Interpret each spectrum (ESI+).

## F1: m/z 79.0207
46.994	6
61.010	12 C2H5S+
62.018	9
62.989	4 CH3OS+
63.997	100
79.021	58 precursor
What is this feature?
[M+H]+ of C2H6OS, probably Dimethyl sulfoxide, C[S+](C)[O-]. RT = 3.9 min.
Chance of each structure for C2H6OS [M+H]+: Dimethyl sulfoxide, C[S+](C)[O-] (0.78); none of these (0.22)

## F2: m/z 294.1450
56.052	4
70.067	3
77.037	3
84.043	10
85.048	3
87.098	3
92.050	3
101.071	2
102.055	3
103.055	24 C8H7+
104.055	3
119.075	2
120.055	3
120.081	100 C8H10N+
121.084	3
130.050	31 C5H8NO3+
131.051	3
147.077	26 C5H11N2O3+
169.133	3
185.982	2
195.022	3
221.037	3
240.175	3
260.094	3
261.161	3
294.142	2 precursor
Which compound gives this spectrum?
Likely Phe-Gln, NC(=O)CCC(NC(=O)C(N)Cc1ccccc1)C(=O)O or a close isomer (C14H19N3O4, [M+H]+). Likely class: Carboxylic acids and derivatives. RT = 3.9 min.
Chance of each structure for C14H19N3O4 [M+H]+: Phe-Gln, NC(=O)CCC(NC(=O)C(N)Cc1ccccc1)C(=O)O (0.71); none of these (0.29)

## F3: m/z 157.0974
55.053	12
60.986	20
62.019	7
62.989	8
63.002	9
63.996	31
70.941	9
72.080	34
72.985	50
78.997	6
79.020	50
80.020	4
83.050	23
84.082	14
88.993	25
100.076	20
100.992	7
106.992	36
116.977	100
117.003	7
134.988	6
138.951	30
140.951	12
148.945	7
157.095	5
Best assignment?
The ion is C7H13N2O2+. A better scan would help confirm this. Much of the strong signal is not assigned to this ion. RT = 4.0 min

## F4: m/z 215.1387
51.024	3
55.055	8 C4H7+
56.963	3
60.044	4 C2H6NO+
70.064	31 C4H8N+
72.080	66
73.083	12
83.085	3
84.080	8
87.994	2
88.041	3
97.087	4
99.062	3
113.093	3
116.070	100 C5H10NO2+
116.930	3
122.029	4
122.949	3
129.102	6 C6H13N2O+
139.086	3
142.065	3
156.964	3
161.991	4
165.104	4
171.097	4
171.114	3
198.930	3
215.140	5 precursor
What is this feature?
Likely formula C10H18N2O3 ([M+H]+, ion C10H19N2O3+). Likely class: Carboxylic acids and derivatives. A better scan would help confirm this. RT = 4.0 min.
Chance of each structure for C10H18N2O3 [M+H]+: Valylproline, CC(C)C(N)C(=O)N1CCCC1C(=O)O (0.28); none of these (0.72)

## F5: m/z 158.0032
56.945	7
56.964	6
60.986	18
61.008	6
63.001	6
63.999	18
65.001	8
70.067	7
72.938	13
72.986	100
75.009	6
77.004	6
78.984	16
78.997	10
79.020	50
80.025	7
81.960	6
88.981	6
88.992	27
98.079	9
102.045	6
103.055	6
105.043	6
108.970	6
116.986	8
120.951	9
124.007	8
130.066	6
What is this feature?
Reads as inorganic or metal-containing ion. A better scan would help confirm this. RT = 4.0 min

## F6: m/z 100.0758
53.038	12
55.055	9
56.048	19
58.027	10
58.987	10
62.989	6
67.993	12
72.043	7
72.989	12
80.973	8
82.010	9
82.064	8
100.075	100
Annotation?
The ion is C5H10NO+. RT = 4.1 min

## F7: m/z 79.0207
46.994	4 CH3S+
61.010	11 C2H5S+
62.018	8
62.990	4 CH3OS+
63.997	100
65.000	2
79.021	51 precursor
Annotation?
[M+H]+ of C2H6OS, probably Dimethyl sulfoxide, C[S+](C)[O-]. RT = 4.2 min.
Chance of each structure for C2H6OS [M+H]+: Dimethyl sulfoxide, C[S+](C)[O-] (0.78); none of these (0.22)

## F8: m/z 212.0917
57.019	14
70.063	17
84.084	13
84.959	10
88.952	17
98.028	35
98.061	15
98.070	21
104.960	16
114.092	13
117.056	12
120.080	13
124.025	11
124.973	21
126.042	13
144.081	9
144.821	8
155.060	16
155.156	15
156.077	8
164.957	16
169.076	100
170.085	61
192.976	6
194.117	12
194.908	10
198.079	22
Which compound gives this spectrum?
Tentative composition C10H14NO4+. This ion alone may not settle the call. Much of the strong signal is not assigned to this ion. RT = 4.2 min

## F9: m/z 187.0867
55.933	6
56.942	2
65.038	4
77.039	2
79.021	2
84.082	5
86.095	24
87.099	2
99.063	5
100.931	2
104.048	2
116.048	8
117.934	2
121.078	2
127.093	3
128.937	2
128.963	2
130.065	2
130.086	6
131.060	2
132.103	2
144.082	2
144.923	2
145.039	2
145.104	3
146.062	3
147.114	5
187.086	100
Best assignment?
Tentative composition C11H11N2O+. RT = 4.2 min

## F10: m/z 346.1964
53.038	11 C4H5+
55.052	8
56.049	12 C3H6N+
71.049	8 C4H7O+
72.080	100 C4H10N+
74.062	10
84.043	7
119.082	9 C4H11N2O2+
127.038	5 C6H7O3+
129.102	4 C6H13N2O+
135.057	7
136.059	7
143.122	5
152.055	7 C4H10NO5+
157.077	8 C10H9N2+
171.077	9 C7H11N2O3+
171.150	68 C9H19N2O+
173.125	8
173.156	7
199.150	7
202.117	7
228.133	7
229.123	4
230.112	12
247.129	9 C10H19N2O5+
253.084	7
263.138	6 C14H19N2O3+
275.925	7
What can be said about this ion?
Likely formula C15H27N3O6 ([M+H]+, ion C15H28N3O6+). RT = 4.2 min.
Chance of each structure for C15H27N3O6 [M+H]+: Val-Val-Glu, CC(C)C(N)C(=O)NC(C(=O)NC(CCC(=O)O)C(=O)O)C(C)C (0.37); Val-Glu-Val, CC(C)C(N)C(=O)NC(CCC(=O)O)C(=O)NC(C(=O)O)C(C)C (0.08); none of these (0.55)

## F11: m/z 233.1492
56.048	6
57.034	3
58.064	6
74.060	100 C3H8NO+
84.044	4
84.081	3
86.097	23 C5H12N+
87.099	2
120.057	2
132.102	22 C6H14NO2+
142.124	3
143.118	2
169.136	3
187.144	9 C9H19N2O2+
198.921	4
215.141	4
233.147	3 precursor
What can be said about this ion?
Likely formula C10H20N2O4 ([M+H]+, ion C10H21N2O4+). Likely class: Carboxylic acids and derivatives. RT = 4.3 min.
Chance of each structure for C10H20N2O4 [M+H]+: Threonylleucine, CC(C)CC(NC(=O)C(N)C(C)O)C(=O)O (0.30); Thr-Ile, CCC(C)C(NC(=O)C(N)C(C)O)C(=O)O (0.10); none of these (0.60)

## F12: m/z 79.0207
46.995	5 CH3S+
48.974	3
61.010	13 C2H5S+
62.019	7
62.989	5 CH3OS+
63.997	100
79.021	68 precursor
What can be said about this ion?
[M+H]+ of C2H6OS, probably Dimethyl sulfoxide, C[S+](C)[O-]. RT = 4.4 min.
Chance of each structure for C2H6OS [M+H]+: Dimethyl sulfoxide, C[S+](C)[O-] (0.78); none of these (0.22)

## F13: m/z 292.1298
56.049	8 C3H6N+
68.048	6
71.083	7
72.079	7
77.036	5
79.052	5
82.064	5
84.044	48 C4H6NO+
91.054	51 C7H7+
100.073	6
102.979	9
107.049	80 C7H7O+
118.067	13
119.049	24 C8H7O+
120.051	5
127.084	7
136.076	100 C8H10NO+
138.968	6
147.042	6
153.066	6 C7H9N2O2+
153.126	7
168.077	7 C7H10N3O2+
169.060	9 C7H9N2O3+
176.080	5
202.088	23
247.109	42 C13H15N2O3+
248.116	5
275.101	8
Best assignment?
Likely formula C14H17N3O4 ([M+H]+, ion C14H18N3O4+). Likely class: Carboxylic acids and derivatives. RT = 4.4 min

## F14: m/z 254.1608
70.065	13 C4H8N+
71.067	2
86.096	2
98.061	6 C5H8NO+
125.070	10 C6H9N2O+
167.119	6 C9H15N2O+
194.128	8
195.113	100 C10H15N2O2+
196.116	9
254.162	35 precursor
Annotation?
[M+H]+ of C11H19N5O2; a weak lead is Verpacamide A, NC(N)=NCCCC1NC(=O)C2CCCN2C1=O or something close to it. Likely class: Carboxylic acids and derivatives. RT = 4.4 min.
Chance of each structure for C11H19N5O2 [M+H]+: Verpacamide A, NC(N)=NCCCC1NC(=O)C2CCCN2C1=O (0.58); none of these (0.42)

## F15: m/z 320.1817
56.050	4
57.031	2
57.056	2
60.044	11 C2H6NO+
69.069	7
70.063	3
83.066	3
84.043	4
86.096	69 C5H12N+
87.056	12 C3H7N2O+
87.099	4
102.054	4
114.062	2
120.065	4
128.108	5 C7H14NO+
173.129	100 C8H17N2O2+
174.131	11
194.091	3
194.102	2
201.122	6
Annotation?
Likely formula C13H25N3O6 ([M+H]+, ion C13H26N3O6+). Likely class: Polypeptides. RT = 4.4 min.
Chance of each structure for C13H25N3O6 [M+H]+: Ser-Ile-Thr, CCC(C)C(NC(=O)C(N)CO)C(=O)NC(C(=O)O)C(C)O (0.30); Ser-Leu-Thr, CC(C)CC(NC(=O)C(N)CO)C(=O)NC(C(=O)O)C(C)O (0.07); none of these (0.63)

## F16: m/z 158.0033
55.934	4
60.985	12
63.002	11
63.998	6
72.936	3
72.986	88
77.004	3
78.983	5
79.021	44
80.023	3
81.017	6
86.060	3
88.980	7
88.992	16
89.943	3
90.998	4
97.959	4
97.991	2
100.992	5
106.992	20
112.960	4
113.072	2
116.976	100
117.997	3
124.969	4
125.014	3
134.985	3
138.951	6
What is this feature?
Reads as inorganic or metal-containing ion. RT = 4.5 min

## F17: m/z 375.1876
59.061	17 C2H7N2+
70.028	14
84.082	12
86.096	100 C5H12N+
87.055	23 C3H7N2O+
87.100	21
109.068	11
130.047	13
130.091	11
131.119	10
136.039	16 C7H6NO2+
140.072	12
148.060	29 C5H10NO4+
156.120	12
172.066	12
183.112	11
184.120	15
200.101	13
203.066	12 C7H11N2O5+
211.108	12 C10H15N2O3+
217.085	17
227.062	11 C4H11N4O7+
228.047	24
228.133	15
229.052	14
241.080	11
252.938	12
255.159	13
What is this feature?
Likely formula C15H26N4O7 ([M+H]+, ion C15H27N4O7+). Likely class: Polypeptides. A better scan would help confirm this. RT = 4.5 min.
Chance of each structure for C15H26N4O7 [M+H]+: Leu-Asn-Glu, CC(C)CC(N)C(=O)NC(CC(N)=O)C(=O)NC(CCC(=O)O)C(=O)O (0.24); Ile-Asn-Glu, CCC(C)C(N)C(=O)NC(CC(N)=O)C(=O)NC(CCC(=O)O)C(=O)O (0.05); none of these (0.71)

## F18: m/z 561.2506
60.043	16
70.064	41 C4H8N+
72.076	11
102.054	19 C4H8NO2+
124.038	8
131.083	44
132.084	10
159.076	10 C6H11N2O3+
160.081	11
176.031	8 C4H6N3O5+
187.071	29 C7H11N2O4+
199.109	18 C9H15N2O3+
215.123	8
216.098	30 C8H14N3O4+
217.119	100
219.136	8 C10H15N6+
230.111	9
270.107	11
272.160	9 C12H22N3O4+
288.858	9
370.076	9
410.142	8 C14H24N3O11+
416.019	8
455.167	11 C20H27N2O10+
465.753	8
471.110	11
471.221	8 C19H31N6O8+
491.434	8
Annotation?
Likely formula C22H36N6O11 ([M+H]+, ion C22H37N6O11+). A better scan would help confirm this. RT = 4.5 min

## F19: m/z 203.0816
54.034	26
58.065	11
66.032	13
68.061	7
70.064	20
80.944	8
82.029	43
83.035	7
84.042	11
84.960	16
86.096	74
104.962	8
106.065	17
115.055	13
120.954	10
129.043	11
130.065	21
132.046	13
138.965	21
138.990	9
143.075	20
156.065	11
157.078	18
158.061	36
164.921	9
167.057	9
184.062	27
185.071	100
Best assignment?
Tentatively Vasicinone, O=c1c2ccccc2nc2n1CCC2O (C11H10N2O2, [M+H]+). RT = 4.5 min

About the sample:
Sample origin: Pseudomonas aeruginosa
Acquired on: timsTOF Pro
Preparation in this study: Cell pellets extracted in methanol with internal standards, dried, resuspended in 50% acetonitrile with 0.1% formic acid; reversed-phase C18 UHPLC on a Bruker timsTOF Pro, ESI positive.
Material: bacterial cell pellet
Medium: LB medium
Strain: isolate F1959
Method: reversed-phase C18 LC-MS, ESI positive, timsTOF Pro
Extract: methanol
Time: grown to OD600 about 2
Data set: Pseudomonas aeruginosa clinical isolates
Tags: Pseudomonas aeruginosa
Repository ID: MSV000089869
